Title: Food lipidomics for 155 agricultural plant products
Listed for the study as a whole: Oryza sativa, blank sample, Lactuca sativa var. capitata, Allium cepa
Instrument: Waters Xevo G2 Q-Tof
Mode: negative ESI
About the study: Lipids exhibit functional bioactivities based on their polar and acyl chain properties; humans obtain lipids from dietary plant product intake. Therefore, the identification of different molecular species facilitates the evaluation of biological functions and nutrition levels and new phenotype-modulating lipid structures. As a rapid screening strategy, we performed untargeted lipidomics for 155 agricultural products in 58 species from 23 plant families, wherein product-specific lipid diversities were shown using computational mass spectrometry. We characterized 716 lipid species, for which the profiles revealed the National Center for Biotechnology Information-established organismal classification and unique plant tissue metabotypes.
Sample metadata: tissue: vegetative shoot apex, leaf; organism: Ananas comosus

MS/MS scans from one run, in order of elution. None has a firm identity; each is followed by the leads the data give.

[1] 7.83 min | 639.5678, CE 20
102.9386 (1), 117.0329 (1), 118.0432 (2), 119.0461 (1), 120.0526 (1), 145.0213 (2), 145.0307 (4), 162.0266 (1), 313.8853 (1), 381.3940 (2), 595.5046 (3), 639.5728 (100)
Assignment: Tentative composition C43H75O3-. This scan alone may not settle the call.

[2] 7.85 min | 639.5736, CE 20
117.0312 (2), 118.0411 (1), 120.0519 (1), 145.0293 (10, C9H5O2-), 162.0231 (1), 162.0330 (1), 504.7514 (2), 639.5739 (100, C43H75O3- precursor)
Assignment: C43H75O3-; most likely C43H76O3 as [M-H]-. No structure assigned. This scan alone may not settle the call.
Structure candidates for C43H76O3 [M-H]-, most likely first: tetratriacontyl 3-(4-hydroxyphenyl)prop-2-enoate, CCCCCCCCCCCCCCCCCCCCCCCCCCCCCCCCCCOC(=O)C=Cc1ccc(O)cc1, p=38%; something else, p=62%

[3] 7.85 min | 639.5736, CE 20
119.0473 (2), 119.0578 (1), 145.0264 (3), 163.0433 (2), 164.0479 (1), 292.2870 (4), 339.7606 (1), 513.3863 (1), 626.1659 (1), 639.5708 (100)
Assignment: Tentative composition C43H75O3-. This scan alone may not settle the call.

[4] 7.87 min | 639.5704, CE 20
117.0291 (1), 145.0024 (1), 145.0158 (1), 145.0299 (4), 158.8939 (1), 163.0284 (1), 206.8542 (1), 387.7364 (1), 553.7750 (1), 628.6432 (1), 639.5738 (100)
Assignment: Tentative composition C43H75O3-. This scan alone may not settle the call.

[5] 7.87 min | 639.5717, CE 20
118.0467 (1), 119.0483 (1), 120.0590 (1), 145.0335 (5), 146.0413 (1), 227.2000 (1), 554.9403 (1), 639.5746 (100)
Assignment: Tentative composition C43H75O3-. This scan alone may not settle the call.

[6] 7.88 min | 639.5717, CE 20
118.0482 (2), 145.0291 (11, C9H5O2-), 145.9057 (1), 162.0358 (1), 163.0408 (1, C9H7O3-), 236.9716 (1), 637.6500 (1), 639.5686 (100, C43H75O3- precursor)
Assignment: [M-H]- of C43H76O3; a weak lead is tetratriacontyl 3-(4-hydroxyphenyl)prop-2-enoate, CCCCCCCCCCCCCCCCCCCCCCCCCCCCCCCCCCOC(=O)C=Cc1ccc(O)cc1 or something close to it.
Structure candidates for C43H76O3 [M-H]-, most likely first: tetratriacontyl 3-(4-hydroxyphenyl)prop-2-enoate, CCCCCCCCCCCCCCCCCCCCCCCCCCCCCCCCCCOC(=O)C=Cc1ccc(O)cc1, p=54%; something else, p=46%

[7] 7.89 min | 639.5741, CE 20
100.9378 (1), 118.0410 (2), 119.0475 (1), 133.0656 (2, C9H9O-), 145.0285 (7, C9H5O2-), 145.0380 (2), 146.0303 (2), 163.0378 (1), 260.2692 (1), 315.8702 (1), 601.1010 (1), 639.5759 (100, C43H75O3- precursor)
Assignment: Tentative composition C43H75O3-.
Structure candidates for C43H76O3 [M-H]-, most likely first: tetratriacontyl 3-(4-hydroxyphenyl)prop-2-enoate, CCCCCCCCCCCCCCCCCCCCCCCCCCCCCCCCCCOC(=O)C=Cc1ccc(O)cc1, p=22%; something else, p=78%

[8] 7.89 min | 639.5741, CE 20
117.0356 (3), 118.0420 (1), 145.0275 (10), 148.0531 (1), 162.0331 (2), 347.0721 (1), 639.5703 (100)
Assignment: Tentative composition C43H75O3-. This scan alone may not settle the call.

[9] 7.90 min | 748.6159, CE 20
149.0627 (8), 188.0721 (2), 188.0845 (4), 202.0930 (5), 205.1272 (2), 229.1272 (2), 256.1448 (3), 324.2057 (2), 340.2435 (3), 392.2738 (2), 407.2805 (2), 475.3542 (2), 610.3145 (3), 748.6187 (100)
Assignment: Tentative formulas, best first: C42H88NO5P2- (score 0.12, explains 80%).

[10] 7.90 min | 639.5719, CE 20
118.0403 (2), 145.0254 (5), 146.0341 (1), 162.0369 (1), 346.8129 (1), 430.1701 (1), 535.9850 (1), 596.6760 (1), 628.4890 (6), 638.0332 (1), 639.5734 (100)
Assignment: Tentative composition C43H75O3-. This scan alone may not settle the call.

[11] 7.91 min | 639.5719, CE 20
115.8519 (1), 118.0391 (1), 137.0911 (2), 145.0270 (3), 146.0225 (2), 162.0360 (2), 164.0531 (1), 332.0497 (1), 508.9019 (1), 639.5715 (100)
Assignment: Tentative composition C43H75O3-. This scan alone may not settle the call.
